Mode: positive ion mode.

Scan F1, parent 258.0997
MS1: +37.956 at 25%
41.040 32
43.021 77
58.067 300 C3H8N+
69.034 122 C4H5O+
72.083 142 C4H10N+
87.045 68 C4H7O2+
114.093 109 C6H12NO+
154.056 999 C4H12NO3S+
155.071 35
171.064 341
258.102 222 C8H20NO6S+ precursor
Annotation: Tentative composition C8H20NO6S+. tR 5.2 min.
Chance of each structure for C8H20NO6S [M]+: 0.15 C[N+](C)(CCS(=O)(=O)O)CC(O)C(O)CO (in silico) | 0.85 none of these

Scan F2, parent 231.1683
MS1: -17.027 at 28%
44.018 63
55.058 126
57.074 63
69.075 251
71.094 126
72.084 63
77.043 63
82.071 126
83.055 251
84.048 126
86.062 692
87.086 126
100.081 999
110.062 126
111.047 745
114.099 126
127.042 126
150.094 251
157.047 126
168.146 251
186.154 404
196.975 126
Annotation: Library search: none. No formula scored well. tR 5.2 min.

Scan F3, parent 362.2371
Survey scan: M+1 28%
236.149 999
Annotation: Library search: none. No formula scored well. tR 5.2 min.

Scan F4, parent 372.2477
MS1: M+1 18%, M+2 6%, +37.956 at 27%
100.114 73 C6H14N+
111.047 35
114.093 272 C6H12NO+
128.072 143 C6H10NO2+
140.074 47
142.088 35
182.157 179 C11H20NO+
209.162 78
210.149 999 C12H20NO2+
211.155 107
227.171 115
228.159 245
236.149 436 C10H22NO5+
245.192 47 C17H25O+
337.207 73
338.209 58 C17H28N3O4+ loss of CH6O
355.234 47
Annotation: Tentative composition C18H34N3O5+. tR 5.2 min.

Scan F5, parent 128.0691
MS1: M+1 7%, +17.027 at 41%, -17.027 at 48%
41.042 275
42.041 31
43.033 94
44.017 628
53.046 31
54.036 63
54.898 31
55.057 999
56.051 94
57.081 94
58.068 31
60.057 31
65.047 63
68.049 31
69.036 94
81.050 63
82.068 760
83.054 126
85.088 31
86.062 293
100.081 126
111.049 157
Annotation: Ion C6H10NO2+, likely [M+H]+ of C6H9NO2; structure open. Some main peaks are unassigned, so the spectrum may be mixed. tR 5.2 min.

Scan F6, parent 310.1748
59.076 51
70.068 999
86.099 51 C5H12N+
96.045 51 C5H6NO+
98.061 226 C5H8NO+
101.060 101 C5H9O2+
116.072 373 C5H10NO2+
126.059 101
128.073 51
166.121 51 C5H16N3O3+
167.117 51
168.077 51 C7H10N3O2+
175.125 76 C11H15N2+
180.067 76 C9H10NO3+
195.115 51 C10H15N2O2+
213.126 739 C10H17N2O3+ loss of C5H7NO
236.149 51
237.154 195
271.177 51
288.290 51
310.171 76
Annotation: Composition C15H24N3O4+; not identified further. Likely class: Polypeptides. tR 5.2 min.

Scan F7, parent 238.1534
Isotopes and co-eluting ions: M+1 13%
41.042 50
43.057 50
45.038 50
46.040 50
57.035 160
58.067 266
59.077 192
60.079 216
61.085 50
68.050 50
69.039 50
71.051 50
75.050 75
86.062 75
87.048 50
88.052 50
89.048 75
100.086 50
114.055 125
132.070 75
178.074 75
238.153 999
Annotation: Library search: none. No formula scored well. Small ions: 100.086 C4H10N3+, 86.062 C4H8NO+, 71.051 C4H7O+, 58.067 C3H8N+, 57.035 C3H5O+. tR 5.2 min.

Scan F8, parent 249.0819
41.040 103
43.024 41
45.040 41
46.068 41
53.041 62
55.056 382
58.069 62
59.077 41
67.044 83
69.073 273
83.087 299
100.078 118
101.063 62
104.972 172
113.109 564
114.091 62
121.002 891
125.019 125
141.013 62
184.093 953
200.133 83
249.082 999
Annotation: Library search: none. No formula scored well. Small ions: 83.087 C6H11+, 41.040 C3H5+. tR 5.2 min.

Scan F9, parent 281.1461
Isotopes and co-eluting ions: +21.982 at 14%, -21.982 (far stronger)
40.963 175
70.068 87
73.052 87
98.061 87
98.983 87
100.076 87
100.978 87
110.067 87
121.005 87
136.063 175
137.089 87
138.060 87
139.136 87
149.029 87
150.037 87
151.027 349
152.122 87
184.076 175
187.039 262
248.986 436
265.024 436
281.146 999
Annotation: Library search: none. No formula scored well. tR 5.2 min.

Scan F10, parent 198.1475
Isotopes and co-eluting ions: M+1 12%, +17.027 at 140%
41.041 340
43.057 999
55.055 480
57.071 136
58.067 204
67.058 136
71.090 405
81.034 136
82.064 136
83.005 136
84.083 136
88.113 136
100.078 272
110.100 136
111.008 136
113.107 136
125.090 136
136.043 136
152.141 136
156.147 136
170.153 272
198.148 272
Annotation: Tentative composition C11H20NO2+. Some main peaks are unassigned, so the spectrum may be mixed. tR 5.2 min.

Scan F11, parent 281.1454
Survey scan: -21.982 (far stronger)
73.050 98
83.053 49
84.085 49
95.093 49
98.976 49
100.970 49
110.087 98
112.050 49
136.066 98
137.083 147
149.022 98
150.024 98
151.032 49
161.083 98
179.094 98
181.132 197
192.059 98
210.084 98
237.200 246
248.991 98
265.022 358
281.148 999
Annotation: Composition C12H22N2NaO4+; not identified further. Another ion of the same compound would help confirm this. tR 5.2 min.

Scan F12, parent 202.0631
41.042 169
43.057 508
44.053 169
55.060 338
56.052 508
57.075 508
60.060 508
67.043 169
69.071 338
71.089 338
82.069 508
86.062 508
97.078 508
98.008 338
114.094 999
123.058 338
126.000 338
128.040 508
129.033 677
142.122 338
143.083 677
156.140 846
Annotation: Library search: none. No formula scored well. Small ions: 86.062 C4H8NO+, 69.071 C5H9+. tR 5.2 min.

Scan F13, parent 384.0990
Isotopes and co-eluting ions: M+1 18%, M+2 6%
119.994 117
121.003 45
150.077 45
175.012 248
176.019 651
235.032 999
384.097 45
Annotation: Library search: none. No formula scored well. tR 5.3 min.

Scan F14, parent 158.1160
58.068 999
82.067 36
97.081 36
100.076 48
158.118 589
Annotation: Composition C8H16NO2+; not identified further. A better scan would help confirm this. Some main peaks are unassigned, so the spectrum may be mixed. tR 5.3 min.

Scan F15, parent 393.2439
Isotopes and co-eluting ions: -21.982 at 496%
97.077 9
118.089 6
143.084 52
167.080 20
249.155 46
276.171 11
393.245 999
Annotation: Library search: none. No formula scored well. Small ions: 118.089 C5H12NO2+, 97.077 C5H9N2+. tR 5.3 min.

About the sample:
Species: Haliotis discus hannai
Acquired on: ABI Sciex 5600 TripleTOF
Acclimation: 30 °C for 62 days
Treatment: 31 °C acute heat for 3 hours
Material: hepatopancreas
Method: positive ion mode, HILIC
This injection: chromatography: HILIC; Acquity UPLC BEH Amide (100 x 2.1mm, 1.7µm); heat exposure: group H exposure to 31°C for 3hours
Dataset: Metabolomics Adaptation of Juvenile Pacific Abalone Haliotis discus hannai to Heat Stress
